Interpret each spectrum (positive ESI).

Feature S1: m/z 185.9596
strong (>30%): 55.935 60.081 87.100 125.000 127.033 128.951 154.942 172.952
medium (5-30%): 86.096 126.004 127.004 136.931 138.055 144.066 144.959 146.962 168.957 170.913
Unassigned. RT = 0.3 min

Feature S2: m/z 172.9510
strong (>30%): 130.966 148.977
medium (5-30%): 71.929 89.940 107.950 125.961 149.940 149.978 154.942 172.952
Reads as inorganic or metal-containing ion. (p = 0.80). RT = 0.5 min

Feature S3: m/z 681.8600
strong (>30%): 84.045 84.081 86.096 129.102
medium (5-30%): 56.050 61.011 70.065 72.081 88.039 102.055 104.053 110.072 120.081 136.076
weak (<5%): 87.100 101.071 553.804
No confident match or formula. RT = 4.5 min

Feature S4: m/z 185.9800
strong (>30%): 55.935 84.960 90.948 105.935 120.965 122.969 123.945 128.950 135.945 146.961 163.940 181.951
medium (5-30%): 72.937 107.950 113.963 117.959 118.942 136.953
Reads as inorganic or metal-containing ion. (p = 0.80). RT = 12.1 min

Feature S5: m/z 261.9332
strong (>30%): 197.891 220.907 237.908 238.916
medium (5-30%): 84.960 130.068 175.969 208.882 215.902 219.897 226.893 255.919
Reads as inorganic or metal-containing ion. (p = 0.80). RT = 12.3 min

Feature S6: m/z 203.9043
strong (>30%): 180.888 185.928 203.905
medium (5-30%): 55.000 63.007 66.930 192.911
Reads as inorganic or metal-containing ion. (p = 0.80). RT = 12.3 min

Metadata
Sample origin: Mus musculus
Mass spectrometer: Q Exactive
Study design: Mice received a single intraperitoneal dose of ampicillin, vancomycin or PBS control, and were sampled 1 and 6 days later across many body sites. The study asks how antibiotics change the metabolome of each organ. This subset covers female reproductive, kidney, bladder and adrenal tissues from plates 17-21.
Sex: female
Method: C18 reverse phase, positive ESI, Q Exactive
Extract: methanol-water (1:1)
Data set: ABX 3D Mouse Plates 17-21
MassIVE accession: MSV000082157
